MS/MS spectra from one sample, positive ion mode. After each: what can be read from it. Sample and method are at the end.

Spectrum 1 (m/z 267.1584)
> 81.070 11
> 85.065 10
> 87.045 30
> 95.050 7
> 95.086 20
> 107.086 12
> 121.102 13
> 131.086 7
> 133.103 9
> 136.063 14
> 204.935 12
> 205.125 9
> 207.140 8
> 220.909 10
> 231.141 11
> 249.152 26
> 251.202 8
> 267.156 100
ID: Low-mass fragments fit 131.086 C10H11+, 121.102 C9H13+, 107.086 C8H11+, 95.086 C7H11+, 95.050 C6H7O+, 87.045 C4H7O2+, 81.070 C6H9+. Retention time: 3.3 min.

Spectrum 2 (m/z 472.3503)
> 87.045 6 <C4H7O2+>
> 89.060 100 <C4H9O2+>
> 90.064 3
> 117.092 3
> 133.087 3
> 147.102 35 <C7H15O3+>
> 148.106 2
> 205.129 2
> 205.144 11 <C10H21O4+>
> 447.353 6
ID: Ion C22H50NO9+, likely [M+NH4]+ of C22H46O9; structure open. Class: Organooxygen compounds. Retention time: 3.3 min.
Chance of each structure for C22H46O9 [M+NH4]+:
- CC(CO)OCC(C)OCC(C)OCC(C)OCC(C)OCC(C)OCCOCCO (in silico), p=14%
- none of these, p=86%

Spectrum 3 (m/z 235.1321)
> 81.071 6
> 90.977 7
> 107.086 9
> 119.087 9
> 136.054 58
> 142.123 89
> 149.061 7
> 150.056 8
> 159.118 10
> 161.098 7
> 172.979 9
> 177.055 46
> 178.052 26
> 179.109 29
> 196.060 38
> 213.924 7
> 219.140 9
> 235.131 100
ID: Ion formula C14H19O3+; adduct and structure open. This scan alone may not settle the call. Retention time: 3.4 min.

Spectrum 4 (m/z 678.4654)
> 87.045 22 <C4H7O2+>
> 89.060 100 <C4H9O2+>
> 97.906 3
> 133.086 63 <C6H13O3+>
> 134.091 5
> 135.104 4
> 177.112 29 <C8H17O4+>
> 194.246 4
> 517.014 4
ID: Ion C31H68NO14+, likely [M+NH4]+ of C31H64O14; structure open. This scan alone may not settle the call. Retention time: 3.4 min.

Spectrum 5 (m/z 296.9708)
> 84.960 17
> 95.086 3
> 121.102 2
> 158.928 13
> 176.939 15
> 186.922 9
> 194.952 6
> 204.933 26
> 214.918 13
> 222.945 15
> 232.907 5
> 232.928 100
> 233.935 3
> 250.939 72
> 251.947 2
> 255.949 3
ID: Reads as inorganic or metal-containing ion. Retention time: 3.4 min.

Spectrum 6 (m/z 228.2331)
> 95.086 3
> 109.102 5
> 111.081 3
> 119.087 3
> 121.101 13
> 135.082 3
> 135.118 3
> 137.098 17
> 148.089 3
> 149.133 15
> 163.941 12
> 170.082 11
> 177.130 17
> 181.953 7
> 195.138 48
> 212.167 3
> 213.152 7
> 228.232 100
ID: Tentative composition C14H30NO+. This scan alone may not settle the call. Much of the strong signal is not assigned to this ion. Retention time: 3.4 min.

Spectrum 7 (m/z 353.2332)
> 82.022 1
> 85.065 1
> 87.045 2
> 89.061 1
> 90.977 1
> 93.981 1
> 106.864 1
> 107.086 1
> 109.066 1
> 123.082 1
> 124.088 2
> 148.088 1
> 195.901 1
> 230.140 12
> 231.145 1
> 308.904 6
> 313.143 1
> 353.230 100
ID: Tentative composition C20H33O5+. This scan alone may not settle the call. Retention time: 3.4 min.

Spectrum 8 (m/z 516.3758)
> 87.045 5 <C4H7O2+>
> 89.060 51 <C4H9O2+>
> 103.076 2
> 117.092 2
> 133.086 100 <C6H13O3+>
> 134.091 8
> 140.070 5
> 191.128 18 <C9H19O4+>
> 192.133 2
ID: Tentative composition C24H54NO10+. Class: Organooxygen compounds. Retention time: 3.4 min.
Chance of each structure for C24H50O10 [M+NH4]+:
- CC(CO)OCC(C)OCC(C)OCC(C)OCC(C)OCC(C)OCCOCCOCCO (in silico), p=15%
- none of these, p=85%

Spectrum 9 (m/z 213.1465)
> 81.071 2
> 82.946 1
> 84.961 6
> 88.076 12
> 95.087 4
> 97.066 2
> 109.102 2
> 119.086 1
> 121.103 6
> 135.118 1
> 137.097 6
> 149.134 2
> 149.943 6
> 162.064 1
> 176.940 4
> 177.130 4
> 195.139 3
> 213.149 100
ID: No confident match or formula. Retention time: 3.4 min.

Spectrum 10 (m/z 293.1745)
> 90.977 14
> 95.086 9 <C7H11+>
> 105.071 9 <C8H9+>
> 107.087 14 <C8H11+>
> 109.102 10 <C8H13+>
> 121.102 9 <C9H13+>
> 135.117 8 <C10H15+>
> 136.077 10
> 157.104 8
> 185.135 8
> 202.109 9
> 229.160 12 <C16H21O+ (CH2O2 + H2O lost)>
> 235.134 32 <C14H19O3+ (C3H6O lost)>
> 247.089 26
> 275.166 13 <C17H23O3+ (H2O lost)>
> 275.206 9
> 277.184 9
> 293.172 100 <precursor>
ID: Tentative composition C17H25O4+. Retention time: 3.4 min.

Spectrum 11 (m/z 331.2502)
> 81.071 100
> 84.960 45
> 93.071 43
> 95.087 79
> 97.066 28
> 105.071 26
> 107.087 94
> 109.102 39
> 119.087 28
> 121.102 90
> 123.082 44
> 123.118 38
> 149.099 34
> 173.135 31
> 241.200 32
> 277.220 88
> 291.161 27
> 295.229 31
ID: Ion C18H35O5+, likely [M+H]+ of C18H34O5; structure open. Retention time: 3.4 min.

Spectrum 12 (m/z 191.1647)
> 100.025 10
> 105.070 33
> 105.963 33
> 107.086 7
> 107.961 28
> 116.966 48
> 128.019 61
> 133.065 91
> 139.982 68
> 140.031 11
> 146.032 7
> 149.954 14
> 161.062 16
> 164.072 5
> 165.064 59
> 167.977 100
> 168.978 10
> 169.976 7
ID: No confident match or formula. Retention time: 3.4 min.

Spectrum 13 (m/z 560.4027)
> 87.045 7 <C4H7O2+>
> 89.060 100 <C4H9O2+>
> 90.064 3
> 107.072 2
> 117.092 6
> 131.072 6
> 133.086 32 <C6H13O3+>
> 140.070 2
> 177.112 48 <C8H17O4+>
> 178.118 2
> 195.125 2
> 235.157 6
> 288.926 2
ID: Ion C26H58NO11+, likely [M+NH4]+ of C26H54O11; structure open. Class: Organooxygen compounds. Retention time: 3.4 min.
Chance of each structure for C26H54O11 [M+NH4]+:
- CC(CO)OCC(C)OCC(C)OCC(C)OCC(C)OCC(C)OCCOCCOCCOCCO (in silico), p=12%
- CC(O)COC(C)COC(C)COC(C)COC(C)COC(C)COCCOCCOCCOCCO (in silico), p=4%
- none of these, p=84%

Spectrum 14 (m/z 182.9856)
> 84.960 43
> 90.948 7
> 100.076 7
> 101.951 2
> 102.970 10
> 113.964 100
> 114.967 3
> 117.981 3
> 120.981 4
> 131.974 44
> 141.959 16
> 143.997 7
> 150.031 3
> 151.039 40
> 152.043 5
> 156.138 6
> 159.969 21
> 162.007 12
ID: Reads as inorganic or metal-containing ion. Retention time: 3.5 min.

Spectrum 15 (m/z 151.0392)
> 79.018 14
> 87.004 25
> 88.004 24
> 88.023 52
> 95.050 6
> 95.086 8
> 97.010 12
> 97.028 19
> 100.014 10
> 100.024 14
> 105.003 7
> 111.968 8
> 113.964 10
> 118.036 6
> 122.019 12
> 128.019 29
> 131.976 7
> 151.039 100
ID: Ion formula C8H7O3+; adduct and structure open. Possibly formed in the source. Retention time: 3.5 min.

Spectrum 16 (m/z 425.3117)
> 90.978 4
> 99.081 5 <C6H11O+>
> 115.077 6
> 117.091 100 <C6H13O2+>
> 118.096 7
> 175.133 25 <C9H19O3+>
> 176.138 2
> 220.937 2
> 232.928 7
> 233.179 6
> 250.943 6
ID: Likely PPG (7), CC(O)COC(C)COC(C)COC(C)COC(C)COC(C)COC(C)CO or a close isomer (C21H44O8, [M+H]+). Class: Organooxygen compounds. This scan alone may not settle the call. Retention time: 3.5 min.
Chance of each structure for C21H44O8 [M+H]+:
- PPG (7), CC(O)COC(C)COC(C)COC(C)COC(C)COC(C)COC(C)CO, p=25%
- CC(O)COCC(C)OCC(C)OCC(C)OCC(C)OCC(C)OCC(C)O, p=4%
- OCCCOCCCOCCCOCCCOCCCOCCCOCCCO, p=3%
- none of these, p=68%

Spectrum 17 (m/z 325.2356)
> 77.959 4
> 81.071 7 <C6H9+>
> 95.087 5 <C7H11+>
> 97.102 5 <C7H13+>
> 105.071 5 <C8H9+>
> 109.102 7 <C8H13+>
> 121.029 8 <C7H5O2+>
> 121.064 5 <C8H9O+>
> 131.087 6 <C10H11+>
> 135.082 8 <C9H11O+>
> 137.059 18 <C8H9O2+>
> 141.071 4 <C11H9+>
> 161.135 4
> 256.910 6
> 273.187 7
> 291.162 6
> 291.199 7
> 325.240 100 <precursor>
ID: Tentative composition C19H33O4+. This scan alone may not settle the call. Retention time: 3.5 min.

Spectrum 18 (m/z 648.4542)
> 87.045 12 <C4H7O2+>
> 89.060 100 <C4H9O2+>
> 90.064 5
> 117.092 3
> 131.072 8
> 133.086 55 <C6H13O3+>
> 134.090 3
> 177.112 28 <C8H17O4+>
> 214.834 2
> 283.181 2
ID: Ion C30H66NO13+, likely [M+NH4]+ of C30H62O13; structure open. Class: Organooxygen compounds. Retention time: 3.5 min.
Chance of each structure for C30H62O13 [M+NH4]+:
- CC(CO)OCC(C)OCC(C)OCC(C)OCC(C)OCC(C)OCCOCCOCCOCCOCCOCCO (in silico), p=10%
- CCCCCCOCCOCCOCCOCCOCCOCCOCCOCCOCCOCCOCCOCCO, p=3%
- none of these, p=87%

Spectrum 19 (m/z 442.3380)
> 99.080 4 <C6H11O+>
> 101.096 4
> 115.075 10 <C6H11O2+>
> 117.091 100 <C6H13O2+>
> 118.094 8
> 175.133 38 <C9H19O3+>
> 176.136 5
> 232.931 2
> 233.175 15 <C12H25O4+>
> 234.181 3
> 251.185 5 <C12H27O5+>
> 291.220 2
> 425.311 13 <C21H45O8+ (NH3 lost)>
> 426.321 3
ID: [M+NH4]+ of C21H44O8, probably PPG (7), CC(O)COC(C)COC(C)COC(C)COC(C)COC(C)COC(C)CO. Retention time: 3.6 min.
Chance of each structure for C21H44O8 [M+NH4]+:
- PPG (7), CC(O)COC(C)COC(C)COC(C)COC(C)COC(C)COC(C)CO, p=76%
- CC(O)COCC(C)OCC(C)OCC(C)OCC(C)OCC(C)OCC(C)O, p=4%
- none of these, p=20%

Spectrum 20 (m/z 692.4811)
> 87.044 24 <C4H7O2+>
> 89.060 100 <C4H9O2+>
> 98.124 3
> 100.096 3
> 131.071 3
> 133.086 62 <C6H13O3+>
> 134.090 3
> 176.041 3
> 177.112 18 <C8H17O4+>
> 309.193 3
> 447.352 3
> 556.339 3
ID: Tentative composition C32H70NO14+. Class: Organooxygen compounds. Retention time: 3.6 min.
Chance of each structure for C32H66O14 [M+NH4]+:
- CC(CO)OCC(C)OCC(C)OCC(C)OCC(C)OCC(C)OCCOCCOCCOCCOCCOCCOCCO (in silico), p=10%
- none of these, p=90%

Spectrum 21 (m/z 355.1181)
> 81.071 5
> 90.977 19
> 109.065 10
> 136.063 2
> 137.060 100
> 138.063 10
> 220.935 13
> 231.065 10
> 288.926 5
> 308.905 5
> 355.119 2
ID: Ranked ion formulas (unconfirmed): C12H23N2O8S+ (score 0.10, explains 69%). Retention time: 3.6 min.

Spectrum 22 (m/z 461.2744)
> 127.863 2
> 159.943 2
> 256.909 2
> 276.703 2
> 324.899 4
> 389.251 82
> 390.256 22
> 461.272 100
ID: Tentative composition C21H42NaO9+. This scan alone may not settle the call. Retention time: 3.6 min.
Chance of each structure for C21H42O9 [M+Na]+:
- CCCCCCOCCOCCOCCOCCOCCOCCOCCC(=O)O, p=26%
- CC(O)COC(C)COC(C)COC(C)COC(C)COC(C)COCCC(=O)O, p=5%
- none of these, p=69%

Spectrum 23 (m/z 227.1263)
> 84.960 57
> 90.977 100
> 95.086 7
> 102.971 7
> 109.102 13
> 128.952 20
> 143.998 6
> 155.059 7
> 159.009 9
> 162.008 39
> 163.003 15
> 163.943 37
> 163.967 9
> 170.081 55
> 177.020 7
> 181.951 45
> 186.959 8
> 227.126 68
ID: Unassigned. Retention time: 3.6 min.

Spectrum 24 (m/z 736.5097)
> 87.045 26 <C4H7O2+>
> 89.060 100 <C4H9O2+>
> 120.966 4
> 131.071 5 <C6H11O3+>
> 133.086 75 <C6H13O3+>
> 134.090 5
> 164.010 6
> 175.098 4
> 176.139 4
> 177.055 4
> 177.115 23
ID: Tentative composition C34H74NO15+. This scan alone may not settle the call. Retention time: 3.6 min.

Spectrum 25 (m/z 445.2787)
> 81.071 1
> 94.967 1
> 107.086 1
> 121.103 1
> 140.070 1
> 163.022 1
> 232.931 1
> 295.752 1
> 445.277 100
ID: Ion formula C21H42NaO8+; adduct and structure open. This ion alone may not settle the call. Retention time: 3.6 min.

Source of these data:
Species: Zea mays with Bacillus subtilis
Instrument: Q-Exactive
Preparation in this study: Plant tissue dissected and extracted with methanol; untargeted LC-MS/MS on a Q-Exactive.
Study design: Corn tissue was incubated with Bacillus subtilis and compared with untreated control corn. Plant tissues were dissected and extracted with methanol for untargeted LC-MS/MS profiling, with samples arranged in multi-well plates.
This injection: treatment: Bacillus subtilis inoculation; material: corn plant tissue; extract: methanol
Project: Corn-Bacillus Interaction V
Keywords: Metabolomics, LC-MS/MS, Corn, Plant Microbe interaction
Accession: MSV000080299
